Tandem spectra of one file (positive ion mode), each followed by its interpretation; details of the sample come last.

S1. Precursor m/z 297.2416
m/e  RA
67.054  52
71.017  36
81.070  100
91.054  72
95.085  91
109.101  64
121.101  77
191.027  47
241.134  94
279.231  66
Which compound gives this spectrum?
A weak lead: FA 18:2;O, C18H32O3, [M+H]+. Confidence 0.62. Retention 105 s. Energy setting: 35.
Peak formulas, by exact mass: m/z 67.054 C5H7+ | m/z 81.070 C6H9+ | m/z 91.054 C7H7+ | m/z 95.085 C7H11+ | m/z 109.101 C8H13+ | m/z 121.101 C9H13+

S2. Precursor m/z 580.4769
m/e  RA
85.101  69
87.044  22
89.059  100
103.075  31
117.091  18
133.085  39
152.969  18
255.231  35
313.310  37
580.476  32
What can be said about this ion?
Tentative composition C31H66NO8+. Confidence 0.87. The spectrum may be mixed. Retention 101 s. Energy setting: 35.
Peak formulas, by exact mass: m/z 85.101 C6H13+ | m/z 87.044 C4H7O2+ | m/z 103.075 C5H11O2+ | m/z 117.091 C6H13O2+ | m/z 255.231 C16H31O2+ | m/z 580.476 C31H66NO8+ precursor
Structure candidates for C31H62O8 [M+NH4]+, most likely first: CCCCCCCCCCCCCCCCOCCOCCOCCOCCOCCOCCOCC1CO1 (in silico) 0.08 | CCCCCCCCCCCCCCCCOCCOCCOCC1COCCOCCOCCOCCO1 (in silico) 0.07 | other 0.85

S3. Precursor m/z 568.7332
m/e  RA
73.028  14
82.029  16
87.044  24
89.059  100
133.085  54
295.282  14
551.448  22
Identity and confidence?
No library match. Formula: undetermined. The spectrum may be mixed. Retention 92 s. Energy setting: 35.

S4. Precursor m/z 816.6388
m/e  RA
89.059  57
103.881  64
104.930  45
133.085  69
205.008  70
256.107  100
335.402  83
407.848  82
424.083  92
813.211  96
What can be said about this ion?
Tentative composition C42H90NO13+. This scan alone may not settle the call. Some main peaks are unassigned, so the spectrum may be mixed. Retention 93 s. Energy setting: 35.

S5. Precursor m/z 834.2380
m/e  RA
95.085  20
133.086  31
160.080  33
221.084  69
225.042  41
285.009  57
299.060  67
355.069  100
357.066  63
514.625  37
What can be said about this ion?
Reads as siloxane background ion. This scan alone may not settle the call. Confidence 0.93. Retention 99 s. Energy setting: 35.

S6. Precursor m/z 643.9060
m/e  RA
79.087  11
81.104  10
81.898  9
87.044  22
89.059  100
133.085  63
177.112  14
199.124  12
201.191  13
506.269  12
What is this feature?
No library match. Formula: undetermined. The spectrum may be mixed. Retention 92 s. Energy setting: 35.

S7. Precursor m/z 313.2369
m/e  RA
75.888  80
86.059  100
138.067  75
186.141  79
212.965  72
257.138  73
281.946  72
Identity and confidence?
Ion formula C18H33O4+; adduct and structure open. This scan alone may not settle the call. Some main peaks are unassigned, so the spectrum may be mixed. Retention 117 s. Energy setting: 35.

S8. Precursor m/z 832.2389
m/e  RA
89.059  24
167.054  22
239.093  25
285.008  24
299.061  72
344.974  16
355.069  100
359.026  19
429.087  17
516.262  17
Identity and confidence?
Reads as siloxane background ion. This scan alone may not settle the call. Confidence 0.93. Retention 99 s. Energy setting: 35.

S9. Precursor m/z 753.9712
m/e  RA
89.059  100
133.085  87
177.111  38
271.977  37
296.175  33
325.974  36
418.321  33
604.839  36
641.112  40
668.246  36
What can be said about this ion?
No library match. Formula: undetermined. The spectrum may be mixed. Retention 93 s. Energy setting: 35.

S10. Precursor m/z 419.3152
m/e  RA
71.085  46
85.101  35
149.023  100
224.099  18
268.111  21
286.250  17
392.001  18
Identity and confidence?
Likely Diisononyl phthalate, CC(C)CCCCCCOC(=O)c1ccccc1C(=O)OCCCCCCC(C)C or a close isomer (C26H42O4, [M+H]+). Class: Benzene and substituted derivatives. Confidence 0.80. Retention 95 s. Energy setting: 35.
Peak formulas, by exact mass: m/z 71.085 C5H11+ | m/z 85.101 C6H13+ | m/z 149.023 C8H5O3+
Structure candidates for C26H42O4 [M+H]+, most likely first: Diisononyl phthalate, CC(C)CCCCCCOC(=O)c1ccccc1C(=O)OCCCCCCC(C)C 0.33 | Bis(3,5,5-trimethylhexyl) phthalate, CC(CCOC(=O)c1ccccc1C(=O)OCCC(C)CC(C)(C)C)CC(C)(C)C 0.09 | bis(2,4-dimethylheptyl) benzene-1,2-dicarboxylate, CCCC(C)CC(C)COC(=O)c1ccccc1C(=O)OCC(C)CC(C)CCC 0.05 | Dinonyl phthalate, CCCCCCCCCOC(=O)c1ccccc1C(=O)OCCCCCCCCC 0.04 | other 0.49

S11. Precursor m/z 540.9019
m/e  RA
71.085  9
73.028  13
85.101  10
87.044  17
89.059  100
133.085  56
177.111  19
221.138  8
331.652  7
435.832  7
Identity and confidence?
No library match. Formula: undetermined. Retention 114 s. Energy setting: 35.

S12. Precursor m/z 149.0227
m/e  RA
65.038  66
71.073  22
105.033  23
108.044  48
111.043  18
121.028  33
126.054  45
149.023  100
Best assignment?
Ion formula C8H5O3+; adduct and structure open. Retention 93 s. Energy setting: 35.

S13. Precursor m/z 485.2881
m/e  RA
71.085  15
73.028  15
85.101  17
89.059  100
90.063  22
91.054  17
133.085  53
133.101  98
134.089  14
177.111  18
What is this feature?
[M+H]+ of C29H40O6; best candidate, uncertain: CCCc1ccc(C2OC(C(O)CO)C3OC(c4ccc(CCC)cc4)OC(CCC)C3O2)cc1. Class: Benzene and substituted derivatives. Confidence 0.64. Retention 110 s. Energy setting: 35.
Peak formulas, by exact mass: m/z 71.085 C5H11+ | m/z 73.028 C3H5O2+ | m/z 85.101 C6H13+ | m/z 91.054 C7H7+ | m/z 133.101 C10H13+
Structure candidates for C29H40O6 [M+H]+, most likely first: CCCc1ccc(C2OC(C(O)CO)C3OC(c4ccc(CCC)cc4)OC(CCC)C3O2)cc1 0.64 | other 0.36

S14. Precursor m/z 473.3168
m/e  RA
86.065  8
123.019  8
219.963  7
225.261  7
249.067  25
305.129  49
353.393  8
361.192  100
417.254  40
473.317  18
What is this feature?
Likely formula C29H45O3P ([M+H]+, ion C29H46O3P+). Class: Benzene and substituted derivatives. Confidence 0.90. Retention 102 s. Energy setting: 35.
Peak formulas, by exact mass: m/z 123.019 C3H8O3P+ | m/z 249.067 C13H14O3P+ | m/z 305.129 C17H22O3P+ | m/z 361.192 C21H30O3P+ | m/z 417.254 C25H38O3P+ | m/z 473.317 C29H46O3P+ precursor
Structure candidates for C29H45O3P [M+H]+, most likely first: CC(C)(C)c1ccc(OP(C)(=O)Oc2ccc(C(C)(C)C)cc2C(C)(C)C)c(C(C)(C)C)c1 0.25 | bis(2,4-ditert-butylphenyl) methyl phosphite, COP(Oc1ccc(C(C)(C)C)cc1C(C)(C)C)Oc1ccc(C(C)(C)C)cc1C(C)(C)C 0.14 | Cc1cc(C(C)(C)C)c(OP(O)Oc2ccc(C(C)(C)C)cc2C(C)(C)C)c(C(C)(C)C)c1 0.11 | other 0.50

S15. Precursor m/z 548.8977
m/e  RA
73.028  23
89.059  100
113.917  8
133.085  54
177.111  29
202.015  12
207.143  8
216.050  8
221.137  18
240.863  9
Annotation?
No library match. Formula: undetermined. Retention 117 s. Energy setting: 35.

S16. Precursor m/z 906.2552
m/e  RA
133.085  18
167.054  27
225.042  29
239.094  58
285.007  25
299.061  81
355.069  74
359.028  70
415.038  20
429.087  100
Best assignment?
Reads as siloxane background ion. Confidence 0.95. Retention 98 s. Energy setting: 35.

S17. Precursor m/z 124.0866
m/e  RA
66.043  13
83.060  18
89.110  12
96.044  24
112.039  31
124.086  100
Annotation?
Ion formula C6H10N3+; adduct and structure open. This scan alone may not settle the call. The spectrum may be mixed. Retention 91 s. Energy setting: 35.

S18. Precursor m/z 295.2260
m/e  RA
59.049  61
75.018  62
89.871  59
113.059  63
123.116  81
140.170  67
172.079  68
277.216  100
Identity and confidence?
Ion formula C18H31O3+; adduct and structure open. Retention 102 s. Energy setting: 35.

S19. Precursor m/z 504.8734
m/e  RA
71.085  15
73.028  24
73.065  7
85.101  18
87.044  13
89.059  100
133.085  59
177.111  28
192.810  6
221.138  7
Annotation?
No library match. Formula: undetermined. The spectrum may be mixed. Retention 113 s. Energy setting: 35.

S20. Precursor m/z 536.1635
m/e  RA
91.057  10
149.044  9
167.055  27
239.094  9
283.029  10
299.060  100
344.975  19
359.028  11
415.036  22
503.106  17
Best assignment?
Reads as siloxane background ion. Confidence 0.95. Retention 100 s. Energy setting: 35.

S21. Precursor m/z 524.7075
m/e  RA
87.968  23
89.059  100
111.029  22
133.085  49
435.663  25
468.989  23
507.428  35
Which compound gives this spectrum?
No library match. Formula: undetermined. The spectrum may be mixed. Retention 92 s. Energy setting: 35.

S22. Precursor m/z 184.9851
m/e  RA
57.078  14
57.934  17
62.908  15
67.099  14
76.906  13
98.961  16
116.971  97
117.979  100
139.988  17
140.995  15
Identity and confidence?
Reads as inorganic or metal-containing ion. Confidence 0.80. Retention 105 s. Energy setting: 35.

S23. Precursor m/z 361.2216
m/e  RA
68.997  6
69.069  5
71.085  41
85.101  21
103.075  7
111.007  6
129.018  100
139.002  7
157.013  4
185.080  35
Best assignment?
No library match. Formula: undetermined. The spectrum may be mixed. Retention 100 s. Energy setting: 35.

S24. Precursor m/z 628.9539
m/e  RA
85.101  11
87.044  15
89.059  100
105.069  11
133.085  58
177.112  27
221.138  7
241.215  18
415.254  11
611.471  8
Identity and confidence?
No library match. Formula: undetermined. The spectrum may be mixed. Retention 111 s. Energy setting: 35.

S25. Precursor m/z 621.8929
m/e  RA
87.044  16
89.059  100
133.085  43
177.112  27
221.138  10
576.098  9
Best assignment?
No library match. Formula: undetermined. The spectrum may be mixed. Retention 93 s. Energy setting: 35.

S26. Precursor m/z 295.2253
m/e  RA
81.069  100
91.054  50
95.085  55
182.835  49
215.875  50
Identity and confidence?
Ion formula C18H31O3+; adduct and structure open. Confidence 0.95. Retention 113 s. Energy setting: 35.
Peak formulas, by exact mass: m/z 81.069 C6H9+ | m/z 91.054 C7H7+ | m/z 95.085 C7H11+

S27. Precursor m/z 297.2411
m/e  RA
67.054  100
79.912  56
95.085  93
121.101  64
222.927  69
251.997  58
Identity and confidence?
A weak lead: FA 18:2;O, C18H32O3, [M+H]+. Confidence 0.52. Retention 102 s. Energy setting: 35.
Peak formulas, by exact mass: m/z 67.054 C5H7+ | m/z 95.085 C7H11+ | m/z 121.101 C9H13+

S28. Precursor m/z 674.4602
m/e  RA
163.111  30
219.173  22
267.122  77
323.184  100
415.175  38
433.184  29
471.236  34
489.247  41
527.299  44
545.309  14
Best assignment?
[M+NH4]+ of C39H60O8; best candidate, uncertain: CC(C)(C)c1cc(CCC(=O)OCC(CO)(CO)COC(=O)CCc2cc(C(C)(C)C)c(O)c(C(C)(C)C)c2)cc(C(C)(C)C)c1O. Class: Benzene and substituted derivatives. Confidence 0.58. Retention 104 s. Energy setting: 35.
Peak formulas, by exact mass: m/z 163.111 C11H15O+ | m/z 219.173 C15H23O+ | m/z 267.122 C14H19O5+ | m/z 323.184 C18H27O5+ | m/z 433.184 C23H29O8+ | m/z 489.247 C27H37O8+ | m/z 545.309 C31H45O8+
Structure candidates for C39H60O8 [M+NH4]+, most likely first: CC(C)(C)c1cc(CCC(=O)OCC(CO)(CO)COC(=O)CCc2cc(C(C)(C)C)c(O)c(C(C)(C)C)c2)cc(C(C)(C)C)c1O 0.58 | other 0.42

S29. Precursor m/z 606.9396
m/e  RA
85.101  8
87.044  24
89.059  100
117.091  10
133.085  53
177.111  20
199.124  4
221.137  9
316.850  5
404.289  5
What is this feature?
Reads as multiply charged ion. Another ion of the same compound would help confirm this. Confidence 0.90. The spectrum may be mixed. Retention 112 s. Energy setting: 35.

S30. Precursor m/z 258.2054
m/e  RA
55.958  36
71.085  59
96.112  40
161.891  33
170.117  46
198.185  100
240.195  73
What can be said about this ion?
Likely formula C14H27NO3 ([M+H]+, ion C14H28NO3+). Confidence 0.76. Retention 117 s. Energy setting: 35.
Peak formulas, by exact mass: m/z 71.085 C5H11+ | m/z 170.117 C9H16NO2+ | m/z 198.185 C12H24NO+ | m/z 240.195 C14H26NO2+
Structure candidates for C14H27NO3 [M+H]+, most likely first: N-(12-hydroxy-10-oxododecyl)acetamide, CC(=O)NCCCCCCCCCC(=O)CCO 0.14 | other 0.86

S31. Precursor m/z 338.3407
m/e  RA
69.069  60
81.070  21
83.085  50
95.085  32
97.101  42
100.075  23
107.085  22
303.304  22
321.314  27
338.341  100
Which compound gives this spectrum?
Likely formula C22H43NO ([M+H]+, ion C22H44NO+). Class: Fatty Acyls. Confidence 0.93. Retention 101 s. Energy setting: 35.
Peak formulas, by exact mass: m/z 69.069 C5H9+ | m/z 81.070 C6H9+ | m/z 83.085 C6H11+ | m/z 95.085 C7H11+ | m/z 97.101 C7H13+ | m/z 100.075 C5H10NO+ | m/z 107.085 C8H11+ | m/z 303.304 C22H39+ | m/z 321.314 C22H41O+ | m/z 338.341 C22H44NO+ precursor

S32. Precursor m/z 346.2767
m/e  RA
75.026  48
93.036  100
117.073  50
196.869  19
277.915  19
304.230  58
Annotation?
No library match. Formula candidates: C19H40NO2S+, score 0.10. Precursor loses C3H6 to 304.230. Retention 95 s. Energy setting: 35.

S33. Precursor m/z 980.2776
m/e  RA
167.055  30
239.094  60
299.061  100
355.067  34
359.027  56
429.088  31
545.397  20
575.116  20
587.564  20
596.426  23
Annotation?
Reads as siloxane background ion. This scan alone may not settle the call. Confidence 0.93. Retention 95 s. Energy setting: 35.

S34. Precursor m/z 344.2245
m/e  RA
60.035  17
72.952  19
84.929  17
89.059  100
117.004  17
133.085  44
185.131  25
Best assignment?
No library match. Formula: undetermined. Retention 114 s. Energy setting: 35.

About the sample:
Sample origin: Homo sapiens
Mass spectrometer: Obitrap ID-X Tribrid
Material: tibial bone
Clinical group: deceased body donor
Time: 834 days post-mortem
Method: HILIC, positive ESI, metabolomics
Decomposition stage: Skeletonised
Title: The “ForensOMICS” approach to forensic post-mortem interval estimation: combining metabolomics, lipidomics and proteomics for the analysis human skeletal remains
